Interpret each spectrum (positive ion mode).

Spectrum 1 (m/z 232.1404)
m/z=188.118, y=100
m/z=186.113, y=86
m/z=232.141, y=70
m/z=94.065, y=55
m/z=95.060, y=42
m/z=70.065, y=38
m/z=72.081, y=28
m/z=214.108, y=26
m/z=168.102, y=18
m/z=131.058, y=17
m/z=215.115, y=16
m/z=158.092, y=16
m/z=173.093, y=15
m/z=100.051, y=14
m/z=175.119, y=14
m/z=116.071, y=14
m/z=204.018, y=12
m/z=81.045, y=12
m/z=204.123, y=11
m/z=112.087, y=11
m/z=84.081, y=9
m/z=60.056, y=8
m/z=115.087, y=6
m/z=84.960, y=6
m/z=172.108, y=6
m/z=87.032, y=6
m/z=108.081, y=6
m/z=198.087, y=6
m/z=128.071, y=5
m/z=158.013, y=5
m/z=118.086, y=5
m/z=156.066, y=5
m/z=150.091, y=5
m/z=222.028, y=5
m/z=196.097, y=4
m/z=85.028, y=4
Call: Tentative composition C8H18N5O3+. This spectrum alone may not be enough to confirm it. RT = 22 s.
Fragment ions: 70.065 C4H8N+; 72.081 C4H10N+; 81.045 C4H5N2+; 84.081 C5H10N+; 85.028 C4H5O2+; 94.065 C6H8N+; 95.060 C5H7N2+; 100.051 C3H6N3O+; 112.087 C5H10N3+; 115.087 C5H11N2O+; 116.071 C5H10NO2+; 118.086 C5H12NO2+; 128.071 C6H10NO2+; 158.092 C6H12N3O2+ (loss of C2H6N2O); 172.108 C7H14N3O2+ (loss of CH4N2O); 173.093 C7H13N2O3+ (loss of CH5N3); 175.119 C6H15N4O2+ (loss of C2H3NO); 232.141 C8H18N5O3+ (precursor)
Ranked candidates for C8H17N5O3 [M+H]+: Gly-Arg, N=C(N)NCCCC(NC(=O)CN)C(=O)O 0.31; Arginylglycine, N=C(N)NCCCC(N)C(=O)NCC(=O)O 0.04; none of these 0.65

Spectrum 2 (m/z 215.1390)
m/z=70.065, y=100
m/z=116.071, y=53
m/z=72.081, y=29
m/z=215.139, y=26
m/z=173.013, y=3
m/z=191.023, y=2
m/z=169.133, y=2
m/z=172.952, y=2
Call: Likely H-Pro-Val-OH, CC(C)C(NC(=O)C1CCCN1)C(=O)O or a close isomer (C10H18N2O3, [M+H]+). RT = 26 s.
Fragment ions: 70.065 C4H8N+; 72.081 C4H10N+; 116.071 C5H10NO2+ (loss of C5H9NO); 215.139 C10H19N2O3+ (precursor)
Ranked candidates for C10H18N2O3 [M+H]+: H-Pro-Val-OH, CC(C)C(NC(=O)C1CCCN1)C(=O)O 0.75; none of these 0.25

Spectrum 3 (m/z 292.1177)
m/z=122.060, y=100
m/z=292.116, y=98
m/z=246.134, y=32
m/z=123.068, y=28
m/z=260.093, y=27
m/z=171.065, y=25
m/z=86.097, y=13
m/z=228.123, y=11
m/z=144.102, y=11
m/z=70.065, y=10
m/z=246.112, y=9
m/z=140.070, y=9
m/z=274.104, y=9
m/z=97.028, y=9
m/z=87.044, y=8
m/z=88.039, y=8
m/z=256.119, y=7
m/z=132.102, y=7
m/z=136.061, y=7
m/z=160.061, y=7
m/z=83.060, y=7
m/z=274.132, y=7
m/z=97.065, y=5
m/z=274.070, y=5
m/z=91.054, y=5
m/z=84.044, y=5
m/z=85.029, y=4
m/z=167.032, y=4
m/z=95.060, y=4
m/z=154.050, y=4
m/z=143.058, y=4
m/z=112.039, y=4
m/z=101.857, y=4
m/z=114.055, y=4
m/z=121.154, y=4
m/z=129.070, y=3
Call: Precursor loses CH4O to 260.093. Fragments with one fitting formula: 160.061 C6H10NO4+, 144.102 C7H14NO2+, 140.070 C7H10NO2+, 136.061 C5H6N5+, 132.102 C6H14NO2+, 122.060 C7H8NO+, 97.065 C6H9O+, 97.028 C5H5O2+, 88.039 C3H6NO2+, 87.044 C4H7O2+, 86.097 C5H12N+, 83.060 C4H7N2+, 70.065 C4H8N+. Formula: undetermined. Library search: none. RT = 28 s

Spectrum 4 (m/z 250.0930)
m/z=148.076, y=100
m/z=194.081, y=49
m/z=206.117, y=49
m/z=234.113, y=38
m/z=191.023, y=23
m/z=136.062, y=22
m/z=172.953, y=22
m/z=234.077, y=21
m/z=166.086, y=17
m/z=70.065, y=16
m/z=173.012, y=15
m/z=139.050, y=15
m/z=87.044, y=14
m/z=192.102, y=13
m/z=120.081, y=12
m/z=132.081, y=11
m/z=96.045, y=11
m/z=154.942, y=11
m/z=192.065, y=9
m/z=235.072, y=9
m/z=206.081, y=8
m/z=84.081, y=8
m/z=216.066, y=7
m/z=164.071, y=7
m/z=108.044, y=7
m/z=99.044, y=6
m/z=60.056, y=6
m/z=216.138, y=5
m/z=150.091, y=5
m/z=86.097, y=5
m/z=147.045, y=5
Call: Fragments with one fitting formula: 139.050 C6H7N2O2+, 136.062 C5H6N5+, 120.081 C8H10N+, 108.044 C6H6NO+, 99.044 C5H7O2+, 96.045 C5H6NO+, 87.044 C4H7O2+, 84.081 C5H10N+, 70.065 C4H8N+. Possible markers: 136.062 (protonated adenine), 70.065 (proline immonium). Formula: undetermined. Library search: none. RT = 29 s

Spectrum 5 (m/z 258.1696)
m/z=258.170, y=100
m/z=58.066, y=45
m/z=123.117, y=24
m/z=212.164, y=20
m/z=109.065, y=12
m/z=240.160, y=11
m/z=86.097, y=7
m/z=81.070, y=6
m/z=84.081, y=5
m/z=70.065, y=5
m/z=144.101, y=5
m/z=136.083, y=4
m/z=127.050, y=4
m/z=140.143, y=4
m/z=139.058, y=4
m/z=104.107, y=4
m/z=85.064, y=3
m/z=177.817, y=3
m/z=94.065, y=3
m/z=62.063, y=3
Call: C13H24NO4+; most likely C13H23NO4 as [M+H]+. No structure assigned. RT = 41 s.
Fragment ions: 58.066 C3H8N+; 70.065 C4H8N+; 81.070 C6H9+; 84.081 C5H10N+; 85.064 C5H9O+; 86.097 C5H12N+; 94.065 C6H8N+; 104.107 C5H14NO+; 109.065 C7H9O+; 123.117 C9H15+; 140.143 C9H18N+; 144.101 C7H14NO2+; 212.164 C12H22NO2+ (loss of CH2O2); 240.160 C13H22NO3+ (loss of H2O); 258.170 C13H24NO4+ (precursor)

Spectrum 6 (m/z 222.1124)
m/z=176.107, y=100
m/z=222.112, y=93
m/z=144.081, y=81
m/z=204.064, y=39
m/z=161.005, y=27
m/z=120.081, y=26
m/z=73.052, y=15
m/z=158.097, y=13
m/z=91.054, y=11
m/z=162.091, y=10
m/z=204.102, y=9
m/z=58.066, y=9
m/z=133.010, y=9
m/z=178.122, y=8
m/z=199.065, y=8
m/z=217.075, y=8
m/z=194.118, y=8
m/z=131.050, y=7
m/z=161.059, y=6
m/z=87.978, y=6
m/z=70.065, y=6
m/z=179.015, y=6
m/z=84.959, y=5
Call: C12H16NO3+; most likely C12H15NO3 as [M+H]+. No structure assigned. RT = 43 s.
Fragment ions: 58.066 C3H8N+; 70.065 C4H8N+; 91.054 C7H7+; 120.081 C8H10N+; 131.050 C9H7O+ (loss of C3H9NO2); 144.081 C10H10N+ (loss of C2H6O3); 158.097 C11H12N+ (loss of CH2O2 + H2O); 161.059 C10H9O2+ (loss of C2H7NO); 162.091 C10H12NO+ (loss of C2H4O2); 176.107 C11H14NO+ (loss of CH2O2); 178.122 C11H16NO+ (loss of CO2); 194.118 C11H16NO2+ (loss of CO); 204.102 C12H14NO2+ (loss of H2O); 222.112 C12H16NO3+ (precursor)
Ranked candidates for C12H15NO3 [M+H]+: 2-(2-oxopropylamino)-3-phenylpropanoic acid, CC(=O)CNC(Cc1ccccc1)C(=O)O 0.10; none of these 0.90

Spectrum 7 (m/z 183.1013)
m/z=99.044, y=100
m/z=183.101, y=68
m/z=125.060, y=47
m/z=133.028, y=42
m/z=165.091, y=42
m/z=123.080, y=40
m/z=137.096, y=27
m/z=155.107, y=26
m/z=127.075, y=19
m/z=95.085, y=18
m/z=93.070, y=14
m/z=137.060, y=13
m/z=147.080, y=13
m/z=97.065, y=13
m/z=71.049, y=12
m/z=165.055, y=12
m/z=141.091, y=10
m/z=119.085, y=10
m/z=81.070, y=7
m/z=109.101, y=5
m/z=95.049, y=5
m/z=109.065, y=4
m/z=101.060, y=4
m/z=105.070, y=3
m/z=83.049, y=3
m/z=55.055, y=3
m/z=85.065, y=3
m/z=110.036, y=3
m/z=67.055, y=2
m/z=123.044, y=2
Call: C10H15O3+; most likely C10H14O3 as [M+H]+. No structure assigned. RT = 71 s.
Fragment ions: 71.049 C4H7O+; 81.070 C6H9+; 93.070 C7H9+ (loss of C3H6O3); 95.049 C6H7O+ (loss of C4H8O2); 95.085 C7H11+ (loss of C3H4O3); 97.065 C6H9O+ (loss of C4H6O2); 99.044 C5H7O2+ (loss of C5H8O); 101.060 C5H9O2+ (loss of C5H6O); 109.065 C7H9O+ (loss of C3H6O2); 109.101 C8H13+ (loss of C2H2O3); 119.085 C9H11+ (loss of CH2O2 + H2O); 123.080 C8H11O+ (loss of C2H4O2); 125.060 C7H9O2+ (loss of C3H6O); 127.075 C7H11O2+ (loss of C3H4O); 137.060 C8H9O2+ (loss of C2H6O); 137.096 C9H13O+ (loss of CH2O2); 141.091 C8H13O2+ (loss of C2H2O); 147.080 C10H11O+ (loss of 2 H2O); 155.107 C9H15O2+ (loss of CO); 165.091 C10H13O2+ (loss of H2O); 183.101 C10H15O3+ (precursor)

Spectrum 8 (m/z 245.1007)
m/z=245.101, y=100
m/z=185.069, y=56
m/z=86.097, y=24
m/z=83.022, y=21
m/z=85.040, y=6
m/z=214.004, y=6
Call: C10H14N4NaO2+; most likely C10H14N4O2 as [M+Na]+. No structure assigned. RT = 96 s.
Fragment ions: 85.040 C3H5N2O+; 86.097 C5H12N+; 185.069 C9H10N2NaO+ (loss of CH4N2O); 245.101 C10H14N4NaO2+ (precursor)

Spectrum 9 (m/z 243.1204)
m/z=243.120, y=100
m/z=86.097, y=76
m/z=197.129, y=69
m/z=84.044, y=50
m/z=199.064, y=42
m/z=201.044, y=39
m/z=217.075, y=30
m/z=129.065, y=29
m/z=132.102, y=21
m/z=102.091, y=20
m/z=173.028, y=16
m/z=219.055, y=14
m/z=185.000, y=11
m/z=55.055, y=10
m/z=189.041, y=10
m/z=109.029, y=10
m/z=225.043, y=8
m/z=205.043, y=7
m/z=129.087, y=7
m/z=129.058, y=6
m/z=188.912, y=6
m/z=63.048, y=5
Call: Fragments with one fitting formula: 132.102 C6H14NO2+, 102.091 C5H12NO+, 86.097 C5H12N+, 84.044 C4H6NO+. Possible markers: 86.097 (leucine or isoleucine immonium), 84.044 (glutamate or glutamine fragment). Formula: undetermined. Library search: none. RT = 115 s

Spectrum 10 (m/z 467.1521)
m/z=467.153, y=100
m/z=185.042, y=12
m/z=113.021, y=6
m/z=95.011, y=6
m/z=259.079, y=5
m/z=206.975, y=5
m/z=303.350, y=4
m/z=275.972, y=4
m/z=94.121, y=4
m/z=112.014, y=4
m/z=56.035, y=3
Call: Tentative composition C20H28NaO11+. RT = 153 s.
Fragment ions: 95.011 C3H4NaO2+; 113.021 C3H6NaO3+; 185.042 C6H10NaO5+; 206.975 C3H4NaO9+; 259.079 C9H16NaO7+; 275.972 C6H5NaO11+•; 467.153 C20H28NaO11+ (precursor)

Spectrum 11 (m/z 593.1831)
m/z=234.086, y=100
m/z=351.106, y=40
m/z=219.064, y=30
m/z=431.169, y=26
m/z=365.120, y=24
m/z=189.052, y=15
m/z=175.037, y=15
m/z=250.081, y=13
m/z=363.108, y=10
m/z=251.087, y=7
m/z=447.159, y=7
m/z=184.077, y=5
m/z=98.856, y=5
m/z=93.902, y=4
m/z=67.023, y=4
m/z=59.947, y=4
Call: Tentative composition C26H34NaO14+. RT = 155 s.
Fragment ions: 175.037 C8H8NaO3+; 189.052 C9H10NaO3+; 219.064 C10H12NaO4+; 234.086 C11H15NaO4+•; 250.081 C11H15NaO5+•; 351.106 C17H19O8+; 363.108 C18H19O8+; 365.120 C16H22NaO8+

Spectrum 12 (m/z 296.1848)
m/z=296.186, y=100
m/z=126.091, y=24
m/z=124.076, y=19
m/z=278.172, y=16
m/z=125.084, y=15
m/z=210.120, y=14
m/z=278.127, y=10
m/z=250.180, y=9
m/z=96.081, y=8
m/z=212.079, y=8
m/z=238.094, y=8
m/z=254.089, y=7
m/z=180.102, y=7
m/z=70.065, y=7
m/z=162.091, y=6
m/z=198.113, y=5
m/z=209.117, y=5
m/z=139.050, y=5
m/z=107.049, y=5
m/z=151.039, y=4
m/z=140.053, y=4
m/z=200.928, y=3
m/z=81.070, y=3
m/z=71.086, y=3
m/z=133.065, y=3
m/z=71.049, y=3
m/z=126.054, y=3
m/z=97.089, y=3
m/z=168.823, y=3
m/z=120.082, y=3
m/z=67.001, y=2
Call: Tentative composition C16H26NO4+. RT = 161 s.
Fragment ions: 70.065 C4H8N+; 71.049 C4H7O+; 71.086 C5H11+; 81.070 C6H9+; 96.081 C6H10N+; 107.049 C7H7O+; 120.082 C8H10N+; 124.076 C7H10NO+; 126.054 C6H8NO2+; 126.091 C7H12NO+; 133.065 C9H9O+; 151.039 C8H7O3+; 162.091 C10H12NO+; 180.102 C10H14NO2+; 198.113 C10H16NO3+ (loss of C6H10O); 209.117 C12H17O3+ (loss of C4H9NO); 250.180 C15H24NO2+ (loss of CH2O2); 296.186 C16H26NO4+ (precursor)

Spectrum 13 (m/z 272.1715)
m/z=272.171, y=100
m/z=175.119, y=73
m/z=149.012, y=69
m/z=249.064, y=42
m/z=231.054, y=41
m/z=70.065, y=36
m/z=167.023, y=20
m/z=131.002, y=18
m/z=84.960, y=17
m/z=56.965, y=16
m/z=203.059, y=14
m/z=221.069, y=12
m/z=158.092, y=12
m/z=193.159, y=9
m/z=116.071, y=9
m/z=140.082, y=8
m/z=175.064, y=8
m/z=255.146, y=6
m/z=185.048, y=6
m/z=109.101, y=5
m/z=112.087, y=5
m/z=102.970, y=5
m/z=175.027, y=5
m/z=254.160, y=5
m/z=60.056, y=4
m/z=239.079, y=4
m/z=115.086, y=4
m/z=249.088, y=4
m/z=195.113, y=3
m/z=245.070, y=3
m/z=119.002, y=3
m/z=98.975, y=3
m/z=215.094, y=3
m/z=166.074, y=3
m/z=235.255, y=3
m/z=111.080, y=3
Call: Tentative composition C11H22N5O3+. RT = 170 s

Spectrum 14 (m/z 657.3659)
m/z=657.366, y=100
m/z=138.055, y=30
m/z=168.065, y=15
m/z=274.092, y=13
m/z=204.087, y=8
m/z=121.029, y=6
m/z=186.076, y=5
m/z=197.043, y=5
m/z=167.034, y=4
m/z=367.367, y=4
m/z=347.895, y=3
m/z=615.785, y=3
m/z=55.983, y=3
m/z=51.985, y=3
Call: Tentative composition C28H58NaO15+. This ion alone may not settle the call. RT = 171 s

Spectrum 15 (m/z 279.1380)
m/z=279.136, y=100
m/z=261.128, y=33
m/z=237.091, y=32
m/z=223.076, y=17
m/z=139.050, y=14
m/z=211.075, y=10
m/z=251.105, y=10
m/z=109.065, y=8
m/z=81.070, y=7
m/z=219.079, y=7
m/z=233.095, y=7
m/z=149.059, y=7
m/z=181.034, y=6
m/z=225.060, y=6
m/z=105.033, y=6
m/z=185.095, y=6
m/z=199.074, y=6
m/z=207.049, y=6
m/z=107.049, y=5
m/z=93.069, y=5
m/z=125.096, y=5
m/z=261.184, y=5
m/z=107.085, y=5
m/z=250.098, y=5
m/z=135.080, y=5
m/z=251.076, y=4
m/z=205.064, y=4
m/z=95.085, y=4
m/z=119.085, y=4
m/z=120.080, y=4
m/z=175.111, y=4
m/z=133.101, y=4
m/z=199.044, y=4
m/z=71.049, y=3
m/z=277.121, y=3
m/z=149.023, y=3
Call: Precursor loses H2O to 261.128, C3H6 to 237.091, C4H8 to 223.076, C5H8 to 211.075. Ranked ion formulas (unconfirmed): C19H19O2+ 0.93. Under C19H19O2+: fragment formulas: 261.128 C19H17O+, 237.091 C16H13O2+, 223.076 C15H11O2+, 211.075 C14H11O2+, 199.074 C13H11O2+, 175.111 C12H15O+, 149.059 C9H9O2+, 135.080 C9H11O+, 133.101 C10H13+, 125.096 C8H13O+, 119.085 C9H11+, 109.065 C7H9O+, 107.085 C8H11+, 107.049 C7H7O+, 105.033 C7H5O+, 95.085 C7H11+, 93.069 C7H9+, 81.070 C6H9+, 71.049 C4H7O+. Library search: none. RT = 184 s

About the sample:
Organism: Homo sapiens
MS platform: Q Exactive
Run details: method: C18 reverse phase, positive ESI, Q Exactive; treatment: bacteriophage therapy with antibiotics; clinical group: Staphylococcus aureus device infection; time: day 19; material: skin swab; extract: ethanol-water (1:1)
Study: Bacteriophage
Keywords: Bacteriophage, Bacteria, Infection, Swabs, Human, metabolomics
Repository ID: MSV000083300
